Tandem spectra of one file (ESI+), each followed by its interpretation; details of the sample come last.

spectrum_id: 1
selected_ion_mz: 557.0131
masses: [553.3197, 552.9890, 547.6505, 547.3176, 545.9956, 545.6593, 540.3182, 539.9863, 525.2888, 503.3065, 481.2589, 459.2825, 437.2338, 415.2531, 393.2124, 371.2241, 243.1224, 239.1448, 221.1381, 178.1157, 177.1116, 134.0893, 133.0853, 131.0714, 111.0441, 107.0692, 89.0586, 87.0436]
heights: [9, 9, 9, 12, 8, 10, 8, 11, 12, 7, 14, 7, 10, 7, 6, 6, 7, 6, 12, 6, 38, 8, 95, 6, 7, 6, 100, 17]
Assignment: Losses from the precursor: NH3 to 539.9863. Low-mass fragments fit 111.0441 C6H7O2+, 107.0692 C4H11O3+, 89.0586 C4H9O2+, 87.0436 C4H7O2+. Elutes at 3.6 min.

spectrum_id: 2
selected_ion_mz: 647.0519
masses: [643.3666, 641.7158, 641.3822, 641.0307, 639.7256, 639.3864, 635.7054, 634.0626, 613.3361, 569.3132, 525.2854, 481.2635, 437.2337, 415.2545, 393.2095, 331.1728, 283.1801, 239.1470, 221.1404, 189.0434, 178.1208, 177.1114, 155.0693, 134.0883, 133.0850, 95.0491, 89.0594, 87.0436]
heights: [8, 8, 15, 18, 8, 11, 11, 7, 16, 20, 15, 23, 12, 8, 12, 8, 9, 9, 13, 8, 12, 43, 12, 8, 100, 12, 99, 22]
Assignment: Low-mass fragments fit 89.0594 C4H9O2+, 87.0436 C4H7O2+. Elutes at 3.7 min.

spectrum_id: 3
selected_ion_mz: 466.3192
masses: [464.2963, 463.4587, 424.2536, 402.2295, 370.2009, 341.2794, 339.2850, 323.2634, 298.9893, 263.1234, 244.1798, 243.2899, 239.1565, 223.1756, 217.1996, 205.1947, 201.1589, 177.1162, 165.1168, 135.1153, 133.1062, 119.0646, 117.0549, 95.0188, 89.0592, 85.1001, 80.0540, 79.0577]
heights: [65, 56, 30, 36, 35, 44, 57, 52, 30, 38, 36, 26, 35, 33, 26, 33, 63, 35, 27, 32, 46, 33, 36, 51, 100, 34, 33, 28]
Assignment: Low-mass fragments fit 117.0549 C5H9O3+, 89.0592 C4H9O2+, 85.1001 C6H13+. Elutes at 8.3 min.

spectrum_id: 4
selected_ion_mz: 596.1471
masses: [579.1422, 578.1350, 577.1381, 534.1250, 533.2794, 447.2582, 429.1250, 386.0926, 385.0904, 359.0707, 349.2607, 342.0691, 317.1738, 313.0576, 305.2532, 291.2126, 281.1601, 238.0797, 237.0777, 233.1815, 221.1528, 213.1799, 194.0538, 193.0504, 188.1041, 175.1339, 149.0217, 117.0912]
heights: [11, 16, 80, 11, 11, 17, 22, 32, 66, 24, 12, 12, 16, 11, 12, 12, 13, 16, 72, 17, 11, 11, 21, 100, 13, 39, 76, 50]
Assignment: Best ion formula, uncertain: C30H27O13+. The selected precursor is its M+1 isotope peak. Elutes at 5.0 min.

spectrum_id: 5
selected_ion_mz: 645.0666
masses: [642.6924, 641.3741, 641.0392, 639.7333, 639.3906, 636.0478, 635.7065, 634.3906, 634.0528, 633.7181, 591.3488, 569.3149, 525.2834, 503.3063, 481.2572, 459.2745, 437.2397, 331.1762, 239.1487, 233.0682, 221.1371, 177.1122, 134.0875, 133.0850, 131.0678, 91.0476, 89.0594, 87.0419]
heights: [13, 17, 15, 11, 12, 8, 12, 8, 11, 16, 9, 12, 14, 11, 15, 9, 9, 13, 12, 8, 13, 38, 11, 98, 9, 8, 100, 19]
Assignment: Low-mass fragments fit 89.0594 C4H9O2+. Elutes at 3.7 min.

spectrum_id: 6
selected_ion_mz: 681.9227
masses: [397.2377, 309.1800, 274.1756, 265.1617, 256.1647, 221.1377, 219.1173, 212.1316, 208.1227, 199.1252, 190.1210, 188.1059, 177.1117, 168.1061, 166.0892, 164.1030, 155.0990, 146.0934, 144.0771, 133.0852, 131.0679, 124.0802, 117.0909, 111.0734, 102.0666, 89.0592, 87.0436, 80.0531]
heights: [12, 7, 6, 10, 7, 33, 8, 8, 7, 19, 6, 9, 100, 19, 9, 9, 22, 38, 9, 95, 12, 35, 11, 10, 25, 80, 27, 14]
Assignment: Low-mass fragments fit 89.0592 C4H9O2+, 87.0436 C4H7O2+. Elutes at 4.4 min.

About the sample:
Source: Homo sapiens
Mass spectrometer: maXis
Study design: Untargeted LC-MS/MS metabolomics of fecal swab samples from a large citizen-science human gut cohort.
Material: feces
Extract: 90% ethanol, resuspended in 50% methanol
Clinical group: unhealthy (not otherwise specified)
Study: AmericanGut3K dataset
Tags: Fecal
